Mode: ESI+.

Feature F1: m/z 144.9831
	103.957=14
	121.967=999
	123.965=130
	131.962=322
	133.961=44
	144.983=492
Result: Reads as inorganic or metal-containing ion. This scan alone may not settle the call. Elutes at 13.0 min.

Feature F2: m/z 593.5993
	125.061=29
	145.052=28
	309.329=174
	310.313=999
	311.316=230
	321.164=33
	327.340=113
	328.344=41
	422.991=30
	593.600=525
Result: Tentative composition C38H77N2O2+. This scan alone may not settle the call. Elutes at 13.0 min.

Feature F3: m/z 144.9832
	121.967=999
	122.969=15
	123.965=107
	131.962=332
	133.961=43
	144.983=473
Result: Reads as inorganic or metal-containing ion. This scan alone may not settle the call. Elutes at 13.0 min.

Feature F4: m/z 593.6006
	181.090=26
	282.287=66
	309.327=108 C20H41N2+
	310.312=999 C20H40NO+
	311.319=118
	327.339=131 C20H43N2O+
	328.344=66
	590.388=27
	591.577=29
	593.599=289 C38H77N2O2+ (precursor)
Result: [M+H]+ of C38H76N2O2; probably CCCCCCCCCCCCCCCCCC(=O)NCCNC(=O)CCCCCCCCCCCCCCCCC or a near isomer. Likely class: Fatty Acyls. Elutes at 13.0 min.
Chance of each structure for C38H76N2O2 [M+H]+: CCCCCCCCCCCCCCCCCC(=O)NCCNC(=O)CCCCCCCCCCCCCCCCC 0.73; not listed 0.27

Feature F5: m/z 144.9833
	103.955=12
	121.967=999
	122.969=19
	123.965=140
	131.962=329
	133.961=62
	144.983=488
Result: Reads as inorganic or metal-containing ion. This scan alone may not settle the call. Elutes at 13.0 min.

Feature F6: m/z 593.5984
	82.942=31
	200.990=26
	282.285=41
	309.327=149 C20H41N2+
	310.312=955 C20H40NO+
	311.320=161
	327.341=258
	328.340=59
	575.595=29
	593.599=999 C38H77N2O2+ (precursor)
Result: Ion C38H77N2O2+, likely [M+H]+ of C38H76N2O2; structure open. This scan alone may not settle the call. Elutes at 13.0 min.
Chance of each structure for C38H76N2O2 [M+H]+: CCCCCCCCCCCCCCCCCC(=O)NCCNC(=O)CCCCCCCCCCCCCCCCC 0.40; CC(C)CCCCCCCCCCCCCCC(=O)NCCNC(=O)CCCCCCCCCCCCCCC(C)C 0.05; not listed 0.55

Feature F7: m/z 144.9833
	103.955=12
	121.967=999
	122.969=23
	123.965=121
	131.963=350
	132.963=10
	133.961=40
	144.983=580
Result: Reads as inorganic or metal-containing ion. This scan alone may not settle the call. Elutes at 13.0 min.

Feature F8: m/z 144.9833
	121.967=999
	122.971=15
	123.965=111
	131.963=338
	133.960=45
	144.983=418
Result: Reads as inorganic or metal-containing ion. This scan alone may not settle the call. Elutes at 13.0 min.

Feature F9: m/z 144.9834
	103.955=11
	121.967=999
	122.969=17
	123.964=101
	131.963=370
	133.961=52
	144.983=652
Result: Reads as inorganic or metal-containing ion. This scan alone may not settle the call. Elutes at 13.0 min.

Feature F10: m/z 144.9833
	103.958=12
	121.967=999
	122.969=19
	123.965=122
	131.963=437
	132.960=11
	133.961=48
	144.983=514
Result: Reads as inorganic or metal-containing ion. This scan alone may not settle the call. Elutes at 13.0 min.

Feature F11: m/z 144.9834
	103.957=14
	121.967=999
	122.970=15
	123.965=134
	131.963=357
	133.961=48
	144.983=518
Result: Reads as inorganic or metal-containing ion. This scan alone may not settle the call. Elutes at 13.1 min.

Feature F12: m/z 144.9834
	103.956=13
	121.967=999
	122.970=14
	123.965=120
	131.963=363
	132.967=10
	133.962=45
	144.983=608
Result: Reads as inorganic or metal-containing ion. This scan alone may not settle the call. Elutes at 13.1 min.

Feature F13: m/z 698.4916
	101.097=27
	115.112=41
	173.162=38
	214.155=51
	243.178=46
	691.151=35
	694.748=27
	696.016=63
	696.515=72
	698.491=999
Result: No confident formula. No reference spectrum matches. Elutes at 13.1 min.

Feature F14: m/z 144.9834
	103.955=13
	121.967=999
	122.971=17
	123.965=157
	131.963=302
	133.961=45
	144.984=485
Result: Reads as inorganic or metal-containing ion. This scan alone may not settle the call. Elutes at 13.1 min.

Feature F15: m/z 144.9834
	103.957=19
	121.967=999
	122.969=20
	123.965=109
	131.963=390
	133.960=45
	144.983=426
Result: Reads as inorganic or metal-containing ion. This scan alone may not settle the call. Elutes at 13.1 min.

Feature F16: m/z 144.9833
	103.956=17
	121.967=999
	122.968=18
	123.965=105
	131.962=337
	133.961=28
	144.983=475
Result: Reads as inorganic or metal-containing ion. This scan alone may not settle the call. Elutes at 13.1 min.

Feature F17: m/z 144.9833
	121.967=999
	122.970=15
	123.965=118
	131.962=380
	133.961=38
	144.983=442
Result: Reads as inorganic or metal-containing ion. This scan alone may not settle the call. Elutes at 13.1 min.

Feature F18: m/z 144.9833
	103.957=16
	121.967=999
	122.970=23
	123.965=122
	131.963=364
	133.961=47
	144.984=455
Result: Reads as inorganic or metal-containing ion. This scan alone may not settle the call. Elutes at 13.1 min.

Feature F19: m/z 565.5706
	281.301=122
	282.281=760 C18H36NO+
	282.336=74
	283.283=228
	299.307=198 C18H39N2O+
	309.330=201
	310.311=845 C20H40NO+
	311.312=149
	327.340=98
	565.568=999 C36H73N2O2+ (precursor)
Result: [M+H]+ of C36H72N2O2; probably N-[2-(hexadecanoylamino)ethyl]octadecanamide, CCCCCCCCCCCCCCCCCC(=O)NCCNC(=O)CCCCCCCCCCCCCCC or a near isomer. This scan alone may not settle the call. Elutes at 13.1 min.
Chance of each structure for C36H72N2O2 [M+H]+: N-[2-(hexadecanoylamino)ethyl]octadecanamide, CCCCCCCCCCCCCCCCCC(=O)NCCNC(=O)CCCCCCCCCCCCCCC 0.74; not listed 0.26

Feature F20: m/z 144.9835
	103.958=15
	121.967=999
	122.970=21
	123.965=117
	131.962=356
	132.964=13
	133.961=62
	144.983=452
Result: Reads as inorganic or metal-containing ion. This scan alone may not settle the call. Elutes at 13.1 min.

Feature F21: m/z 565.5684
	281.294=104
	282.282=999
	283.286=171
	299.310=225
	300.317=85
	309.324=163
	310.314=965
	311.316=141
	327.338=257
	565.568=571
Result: Ion formula C36H73N2O2+; adduct and structure open. This scan alone may not settle the call. Some main peaks are unassigned, so the spectrum may be mixed. Elutes at 13.1 min.

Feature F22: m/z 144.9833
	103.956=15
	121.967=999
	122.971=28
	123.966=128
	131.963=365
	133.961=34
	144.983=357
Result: Reads as inorganic or metal-containing ion. This scan alone may not settle the call. Elutes at 13.1 min.

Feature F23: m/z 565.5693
	281.296=124 C18H37N2+
	282.282=730
	283.283=145
	299.305=234 C18H39N2O+
	309.327=176 C20H41N2+
	310.311=746 C20H40NO+
	311.317=190
	312.320=50
	327.337=93 C20H43N2O+
	565.569=999 C36H73N2O2+ (precursor)
Result: [M+H]+ of C36H72N2O2; probably N-[2-(hexadecanoylamino)ethyl]octadecanamide, CCCCCCCCCCCCCCCCCC(=O)NCCNC(=O)CCCCCCCCCCCCCCC or a near isomer. Elutes at 13.2 min.
Chance of each structure for C36H72N2O2 [M+H]+: N-[2-(hexadecanoylamino)ethyl]octadecanamide, CCCCCCCCCCCCCCCCCC(=O)NCCNC(=O)CCCCCCCCCCCCCCC 0.72; not listed 0.28

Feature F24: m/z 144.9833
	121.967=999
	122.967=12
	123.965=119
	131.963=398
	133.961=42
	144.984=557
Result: Reads as inorganic or metal-containing ion. This scan alone may not settle the call. Elutes at 13.2 min.

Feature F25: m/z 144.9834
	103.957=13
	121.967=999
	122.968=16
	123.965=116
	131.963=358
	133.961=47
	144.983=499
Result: Reads as inorganic or metal-containing ion. This scan alone may not settle the call. Elutes at 13.2 min.

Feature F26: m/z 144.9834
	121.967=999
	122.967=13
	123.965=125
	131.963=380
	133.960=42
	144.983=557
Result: Reads as inorganic or metal-containing ion. This scan alone may not settle the call. Elutes at 13.2 min.

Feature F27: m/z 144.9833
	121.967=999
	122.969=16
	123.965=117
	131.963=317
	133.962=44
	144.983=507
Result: Reads as inorganic or metal-containing ion. This scan alone may not settle the call. Elutes at 13.2 min.

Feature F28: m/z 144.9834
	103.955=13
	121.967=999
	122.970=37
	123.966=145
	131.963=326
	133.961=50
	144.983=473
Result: Reads as inorganic or metal-containing ion. This scan alone may not settle the call. Elutes at 13.2 min.

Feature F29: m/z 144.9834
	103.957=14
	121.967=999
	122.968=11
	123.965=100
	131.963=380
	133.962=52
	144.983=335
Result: Reads as inorganic or metal-containing ion. This scan alone may not settle the call. Elutes at 13.2 min.

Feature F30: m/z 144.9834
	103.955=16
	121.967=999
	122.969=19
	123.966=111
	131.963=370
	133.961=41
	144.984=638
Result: Reads as inorganic or metal-containing ion. This scan alone may not settle the call. Elutes at 13.2 min.

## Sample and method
Organism or sample type: Citrus sinensis
Acquired on: maXis 4G
Preparation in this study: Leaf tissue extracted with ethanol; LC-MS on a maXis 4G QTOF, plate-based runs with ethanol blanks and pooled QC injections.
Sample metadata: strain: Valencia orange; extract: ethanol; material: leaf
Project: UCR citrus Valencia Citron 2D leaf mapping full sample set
